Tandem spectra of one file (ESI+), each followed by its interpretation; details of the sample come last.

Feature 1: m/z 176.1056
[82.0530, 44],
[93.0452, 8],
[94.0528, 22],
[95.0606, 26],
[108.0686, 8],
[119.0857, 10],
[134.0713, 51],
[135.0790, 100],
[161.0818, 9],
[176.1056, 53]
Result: Fragments with one fitting formula: 134.0713 C7H8N3+, 119.0857 C9H11+. No confident formula. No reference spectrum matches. tR 556 s.

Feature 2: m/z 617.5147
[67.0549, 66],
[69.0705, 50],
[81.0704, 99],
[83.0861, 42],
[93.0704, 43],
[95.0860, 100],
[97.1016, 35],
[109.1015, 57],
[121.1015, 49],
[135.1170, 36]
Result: Fragments with one fitting formula: 109.1015 C8H13+, 97.1016 C7H13+, 95.0860 C7H11+, 93.0704 C7H9+, 83.0861 C6H11+, 81.0704 C6H9+, 69.0705 C5H9+, 67.0549 C5H7+. No confident formula. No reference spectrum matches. tR 561 s.

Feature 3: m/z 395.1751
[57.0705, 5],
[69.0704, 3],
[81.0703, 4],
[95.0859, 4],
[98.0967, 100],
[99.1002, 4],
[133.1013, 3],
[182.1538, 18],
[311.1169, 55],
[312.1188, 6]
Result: Fragments with one fitting formula: 98.0967 C6H12N+. No confident formula. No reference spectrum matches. tR 557 s.

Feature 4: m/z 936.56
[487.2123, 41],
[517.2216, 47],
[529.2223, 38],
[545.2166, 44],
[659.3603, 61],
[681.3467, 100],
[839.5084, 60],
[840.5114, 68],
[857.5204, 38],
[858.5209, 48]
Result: Ion formula probably C55H75N4O9+. The selected precursor is its M+1 isotope peak. Estimated probability 0.56. tR 559 s.

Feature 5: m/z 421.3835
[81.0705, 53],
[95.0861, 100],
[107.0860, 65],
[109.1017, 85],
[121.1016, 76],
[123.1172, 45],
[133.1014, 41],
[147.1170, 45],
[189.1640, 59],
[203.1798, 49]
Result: Fragments with one fitting formula: 109.1017 C8H13+, 107.0860 C8H11+, 95.0861 C7H11+, 81.0705 C6H9+. No confident formula. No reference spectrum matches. tR 562 s.

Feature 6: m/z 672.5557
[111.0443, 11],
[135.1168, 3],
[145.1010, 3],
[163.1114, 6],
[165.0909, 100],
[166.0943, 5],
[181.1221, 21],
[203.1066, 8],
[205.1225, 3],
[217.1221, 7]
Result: Fragments with one fitting formula: 111.0443 C6H7O2+. No confident formula. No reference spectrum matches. tR 563 s.

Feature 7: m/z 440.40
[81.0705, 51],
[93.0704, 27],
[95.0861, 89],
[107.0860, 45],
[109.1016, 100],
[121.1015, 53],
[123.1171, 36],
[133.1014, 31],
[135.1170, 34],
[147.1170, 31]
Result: Fragments with one fitting formula: 109.1016 C8H13+, 107.0860 C8H11+, 95.0861 C7H11+, 93.0704 C7H9+, 81.0705 C6H9+. No confident formula. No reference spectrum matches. tR 562 s.

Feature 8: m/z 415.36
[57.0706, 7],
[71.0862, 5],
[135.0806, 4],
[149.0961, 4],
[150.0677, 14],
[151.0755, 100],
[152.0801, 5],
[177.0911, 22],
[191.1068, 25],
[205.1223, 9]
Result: Fragments with one fitting formula: 71.0862 C5H11+, 57.0706 C4H9+. No confident formula. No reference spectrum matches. tR 561 s.

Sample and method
Organism or sample type: Euphorbiaceae
MS platform: Q-Exactive Plus
Preparation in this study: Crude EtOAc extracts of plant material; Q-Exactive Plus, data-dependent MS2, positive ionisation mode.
Method: Q-Exactive Plus, ddMS2, positive mode
Extract: ethyl acetate
Material: plant crude extract
Setting: New Caledonia
Dataset: New Caledonian Euphorbiaceae part1
